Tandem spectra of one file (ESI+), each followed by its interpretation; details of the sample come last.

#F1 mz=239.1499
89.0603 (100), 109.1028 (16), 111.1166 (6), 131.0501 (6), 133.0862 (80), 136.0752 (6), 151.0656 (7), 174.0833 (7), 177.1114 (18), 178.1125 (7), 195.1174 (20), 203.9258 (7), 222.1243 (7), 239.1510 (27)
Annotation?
Tentatively pentaethylene glycol, OCCOCCOCCOCCOCCO (C10H22O6, [M+H]+). A better scan would help confirm this. (p = 0.66). Elutes at 39 s.
Structure candidates for C10H22O6 [M+H]+, most likely first: 0.66 pentaethylene glycol, OCCOCCOCCOCCOCCO | 0.34 not listed

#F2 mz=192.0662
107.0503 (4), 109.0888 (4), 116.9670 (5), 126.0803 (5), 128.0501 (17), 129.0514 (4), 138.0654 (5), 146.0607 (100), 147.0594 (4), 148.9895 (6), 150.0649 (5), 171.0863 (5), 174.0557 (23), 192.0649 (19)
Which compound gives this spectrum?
Likely formula C10H9NO3 ([M+H]+, ion C10H10NO3+). Likely class: Indoles and derivatives. A better scan would help confirm this. (p = 0.82). Elutes at 91 s.

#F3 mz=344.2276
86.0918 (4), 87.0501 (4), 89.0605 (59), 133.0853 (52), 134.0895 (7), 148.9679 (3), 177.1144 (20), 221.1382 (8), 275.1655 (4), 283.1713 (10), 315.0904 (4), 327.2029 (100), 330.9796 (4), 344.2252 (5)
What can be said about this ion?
Ion formula probably C14H34NO8+. A better scan would help confirm this. Elutes at 113 s.

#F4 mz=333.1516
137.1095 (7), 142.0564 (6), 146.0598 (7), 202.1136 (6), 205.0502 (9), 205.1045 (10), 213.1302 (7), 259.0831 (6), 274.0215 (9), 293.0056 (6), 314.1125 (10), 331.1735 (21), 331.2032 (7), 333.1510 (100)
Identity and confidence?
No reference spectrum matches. Formula: undetermined. Elutes at 130 s.

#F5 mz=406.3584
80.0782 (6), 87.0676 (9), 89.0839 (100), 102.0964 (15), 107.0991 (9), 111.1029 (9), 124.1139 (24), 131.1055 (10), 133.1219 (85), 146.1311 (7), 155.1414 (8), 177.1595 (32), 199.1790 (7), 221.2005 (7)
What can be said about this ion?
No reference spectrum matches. Formula: undetermined. By mass alone: 133.1219 C7H17O2+. Elutes at 161 s.

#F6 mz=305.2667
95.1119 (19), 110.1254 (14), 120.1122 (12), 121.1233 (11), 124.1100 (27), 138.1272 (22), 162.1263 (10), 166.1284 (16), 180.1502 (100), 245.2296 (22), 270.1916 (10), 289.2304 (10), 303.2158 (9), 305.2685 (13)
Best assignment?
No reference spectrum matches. Formula: undetermined. By mass alone: 138.1272 C9H16N+, 120.1122 C4H14N3O+. Elutes at 162 s.

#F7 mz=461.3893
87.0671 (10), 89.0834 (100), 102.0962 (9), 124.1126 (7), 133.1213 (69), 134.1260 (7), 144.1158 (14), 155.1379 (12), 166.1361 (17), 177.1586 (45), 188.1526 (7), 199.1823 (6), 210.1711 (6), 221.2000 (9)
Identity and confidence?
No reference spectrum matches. Formula: undetermined. By mass alone: 133.1213 C7H17O2+, 124.1126 C8H14N+. Elutes at 162 s.

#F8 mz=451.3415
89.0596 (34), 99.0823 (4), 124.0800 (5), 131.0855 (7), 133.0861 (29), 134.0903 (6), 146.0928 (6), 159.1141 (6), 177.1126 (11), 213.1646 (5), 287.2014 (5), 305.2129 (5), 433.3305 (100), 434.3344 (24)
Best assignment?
Fragment formulas: 433.3305 C27H45O4+, 131.0855 C10H11+. Ion formula probably C27H47O5+. (p = 0.89). Elutes at 163 s.

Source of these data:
Organism: Homo sapiens
Acquired on: maXis
Study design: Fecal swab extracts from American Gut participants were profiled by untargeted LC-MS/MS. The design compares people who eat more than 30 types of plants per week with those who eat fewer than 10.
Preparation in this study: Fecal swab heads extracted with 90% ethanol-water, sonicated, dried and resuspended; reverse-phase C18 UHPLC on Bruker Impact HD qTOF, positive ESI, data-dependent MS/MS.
Extract: 90% ethanol-water
Material: feces (swab extract)
Study: AMG Veg 500 09222016
Tags: fecal, American Gut, plant eaters
